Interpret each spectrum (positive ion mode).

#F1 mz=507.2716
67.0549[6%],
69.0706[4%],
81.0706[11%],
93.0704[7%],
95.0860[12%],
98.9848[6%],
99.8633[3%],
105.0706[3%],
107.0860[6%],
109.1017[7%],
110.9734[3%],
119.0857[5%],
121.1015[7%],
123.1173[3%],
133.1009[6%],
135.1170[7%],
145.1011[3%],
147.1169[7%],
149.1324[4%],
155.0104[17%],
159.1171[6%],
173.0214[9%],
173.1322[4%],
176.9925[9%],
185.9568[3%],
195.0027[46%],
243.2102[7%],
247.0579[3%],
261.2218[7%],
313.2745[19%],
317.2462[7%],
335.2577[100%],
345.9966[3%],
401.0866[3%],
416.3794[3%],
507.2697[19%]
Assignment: Probably LPG 18:3, C24H43O9P, as [M+H]+. Confidence 0.79. Observed at 422 s.

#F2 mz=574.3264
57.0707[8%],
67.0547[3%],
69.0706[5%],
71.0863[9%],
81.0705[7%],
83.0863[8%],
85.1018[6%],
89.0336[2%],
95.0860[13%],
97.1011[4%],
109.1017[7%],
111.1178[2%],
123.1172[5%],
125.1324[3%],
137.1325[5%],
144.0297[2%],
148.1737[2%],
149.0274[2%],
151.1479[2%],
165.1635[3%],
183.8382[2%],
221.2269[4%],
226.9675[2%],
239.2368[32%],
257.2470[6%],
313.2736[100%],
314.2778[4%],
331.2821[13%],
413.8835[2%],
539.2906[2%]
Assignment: A weak lead: SQMG 16:0, C25H48O11S, [M+NH4]+. Confidence 0.58. Observed at 422 s.

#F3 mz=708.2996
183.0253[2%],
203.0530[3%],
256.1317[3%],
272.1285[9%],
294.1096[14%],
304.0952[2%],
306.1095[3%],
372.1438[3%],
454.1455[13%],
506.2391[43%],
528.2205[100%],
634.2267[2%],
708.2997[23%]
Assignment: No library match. Candidate ion formulas, none certain: C36H47NNaO12+, score 0.10. Observed at 424 s.

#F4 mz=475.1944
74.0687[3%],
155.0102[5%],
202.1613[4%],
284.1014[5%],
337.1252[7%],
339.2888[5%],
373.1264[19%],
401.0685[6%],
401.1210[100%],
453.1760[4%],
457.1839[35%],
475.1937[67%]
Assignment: Tentative composition C23H32NaO9+. Confidence 0.79. Observed at 428 s.

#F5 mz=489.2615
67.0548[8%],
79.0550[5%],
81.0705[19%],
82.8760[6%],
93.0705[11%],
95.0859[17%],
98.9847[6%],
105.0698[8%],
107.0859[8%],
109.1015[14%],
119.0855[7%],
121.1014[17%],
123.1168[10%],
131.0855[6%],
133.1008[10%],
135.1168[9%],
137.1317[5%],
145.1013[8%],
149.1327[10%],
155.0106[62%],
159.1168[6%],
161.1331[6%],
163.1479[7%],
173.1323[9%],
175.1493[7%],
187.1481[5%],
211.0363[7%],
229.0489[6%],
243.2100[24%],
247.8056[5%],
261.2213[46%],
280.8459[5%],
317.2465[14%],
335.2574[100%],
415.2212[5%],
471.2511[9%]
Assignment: Tentative composition C24H42O8P+. Confidence 0.79. Observed at 433 s.

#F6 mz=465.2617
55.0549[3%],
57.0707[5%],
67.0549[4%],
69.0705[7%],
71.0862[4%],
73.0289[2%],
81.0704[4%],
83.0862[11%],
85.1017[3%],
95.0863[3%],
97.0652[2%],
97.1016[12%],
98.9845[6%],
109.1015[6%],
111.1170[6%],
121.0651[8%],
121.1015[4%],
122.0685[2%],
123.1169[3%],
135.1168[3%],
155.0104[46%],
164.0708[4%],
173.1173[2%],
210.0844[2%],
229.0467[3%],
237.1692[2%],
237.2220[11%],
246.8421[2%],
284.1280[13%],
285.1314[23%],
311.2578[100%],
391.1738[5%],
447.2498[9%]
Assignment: A weak lead: LPG 16:1, C22H43O9P, [M+H-H2O]+. Confidence 0.59. Observed at 434 s.

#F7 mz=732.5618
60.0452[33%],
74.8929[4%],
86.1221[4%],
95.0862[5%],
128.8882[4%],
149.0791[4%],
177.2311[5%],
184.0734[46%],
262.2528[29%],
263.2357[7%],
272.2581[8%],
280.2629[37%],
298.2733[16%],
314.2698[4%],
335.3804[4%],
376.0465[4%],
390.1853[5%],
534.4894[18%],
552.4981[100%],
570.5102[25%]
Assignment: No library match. No formula scored well. Precursor loses C6H10O5 to 570.5102, C6H12O6 to 552.4981. Observed at 434 s.

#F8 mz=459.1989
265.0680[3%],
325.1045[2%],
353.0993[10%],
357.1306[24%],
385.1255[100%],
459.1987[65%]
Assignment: Tentative composition C23H32NaO8+. Confidence 0.89. Observed at 435 s.

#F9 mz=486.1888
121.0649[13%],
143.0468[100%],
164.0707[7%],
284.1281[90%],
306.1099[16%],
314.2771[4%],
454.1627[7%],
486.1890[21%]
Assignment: Tentative composition C27H29NNaO6+. This ion alone may not settle the call. Confidence 0.88. Observed at 444 s.

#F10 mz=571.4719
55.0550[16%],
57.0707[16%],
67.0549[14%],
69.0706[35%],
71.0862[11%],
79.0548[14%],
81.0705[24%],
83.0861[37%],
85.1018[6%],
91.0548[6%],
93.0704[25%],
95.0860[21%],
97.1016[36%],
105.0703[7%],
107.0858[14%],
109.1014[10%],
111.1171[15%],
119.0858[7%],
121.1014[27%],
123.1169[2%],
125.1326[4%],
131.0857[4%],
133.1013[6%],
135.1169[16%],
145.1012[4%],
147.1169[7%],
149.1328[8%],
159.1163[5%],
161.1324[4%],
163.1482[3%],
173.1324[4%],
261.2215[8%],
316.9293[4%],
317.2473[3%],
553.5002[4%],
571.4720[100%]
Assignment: Tentative composition C37H63O4+. Observed at 451 s.

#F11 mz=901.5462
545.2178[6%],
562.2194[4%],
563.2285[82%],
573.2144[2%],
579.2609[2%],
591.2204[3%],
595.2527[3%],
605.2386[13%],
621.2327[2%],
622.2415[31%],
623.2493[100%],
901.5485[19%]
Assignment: [M+H]+ of C55H72N4O7; a weak lead is C=CC1=C(C)C2=NC1=CC1=NC(=C(CC)C1=CO)C=c1[nH]c3c(c1C)C(=O)C(O)(C(=O)OC)C=3C1=NC(=C2)C(C)C1CCC(=O)OCC=C(C)CCCC(C)CCCC(C)CCCC(C)C or something close to it. Confidence 0.51. Observed at 474 s.
Candidates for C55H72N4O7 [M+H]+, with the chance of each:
- C=CC1=C(C)C2=NC1=CC1=NC(=C(CC)C1=CO)C=c1[nH]c3c(c1C)C(=O)C(O)(C(=O)OC)C=3C1=NC(=C2)C(C)C1CCC(=O)OCC=C(C)CCCC(C)CCCC(C)CCCC(C)C, p=51%
- something else, p=49%

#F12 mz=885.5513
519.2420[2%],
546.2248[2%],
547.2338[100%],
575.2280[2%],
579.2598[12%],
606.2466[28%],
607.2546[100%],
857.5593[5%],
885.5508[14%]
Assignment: [M+H]+ of C55H72N4O6; a weak lead is Pheophytin-b, C=Cc1c(C)c2cc3nc(c4c5[nH]c(cc6nc(cc1[nH]2)C(C=O)=C6CC)c(C)c5C(=O)C4C(=O)OC)C(CCC(=O)OCC=C(C)CCCC(C)CCCC(C)CCCC(C)C)C3C or something close to it. Confidence 0.67. Observed at 476 s.
Candidates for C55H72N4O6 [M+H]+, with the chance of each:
- Pheophytin-b, C=Cc1c(C)c2cc3nc(c4c5[nH]c(cc6nc(cc1[nH]2)C(C=O)=C6CC)c(C)c5C(=O)C4C(=O)OC)C(CCC(=O)OCC=C(C)CCCC(C)CCCC(C)CCCC(C)C)C3C, p=67%
- something else, p=33%

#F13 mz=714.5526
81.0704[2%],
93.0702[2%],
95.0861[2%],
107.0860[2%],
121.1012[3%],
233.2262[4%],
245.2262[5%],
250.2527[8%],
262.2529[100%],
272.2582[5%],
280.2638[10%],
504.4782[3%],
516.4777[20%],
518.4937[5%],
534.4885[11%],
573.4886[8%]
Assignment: A weak lead: HexCer 34:2;O3, C40H75NO9, [M+H]+. Confidence 0.63. Observed at 491 s.

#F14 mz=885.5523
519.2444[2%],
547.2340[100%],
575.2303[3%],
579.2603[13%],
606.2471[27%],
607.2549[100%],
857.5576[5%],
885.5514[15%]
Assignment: [M+H]+ of C55H72N4O6; a weak lead is Pheophytin-b, C=Cc1c(C)c2cc3nc(c4c5[nH]c(cc6nc(cc1[nH]2)C(C=O)=C6CC)c(C)c5C(=O)C4C(=O)OC)C(CCC(=O)OCC=C(C)CCCC(C)CCCC(C)CCCC(C)C)C3C or something close to it. Class: Tetrapyrroles and derivatives. Confidence 0.67. Observed at 497 s.
Candidates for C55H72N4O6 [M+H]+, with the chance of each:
- Pheophytin-b, C=Cc1c(C)c2cc3nc(c4c5[nH]c(cc6nc(cc1[nH]2)C(C=O)=C6CC)c(C)c5C(=O)C4C(=O)OC)C(CCC(=O)OCC=C(C)CCCC(C)CCCC(C)CCCC(C)C)C3C, p=67%
- something else, p=33%

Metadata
Species: Osmanthus fragrans
MS platform: Orbitrap Fusion
Study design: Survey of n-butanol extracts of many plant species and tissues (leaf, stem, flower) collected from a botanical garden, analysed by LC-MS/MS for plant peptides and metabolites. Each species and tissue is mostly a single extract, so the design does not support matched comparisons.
Setting: botanical garden, adult live plants
Material: leaf
Project: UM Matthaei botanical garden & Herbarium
Tags: Plant peptides
Accession: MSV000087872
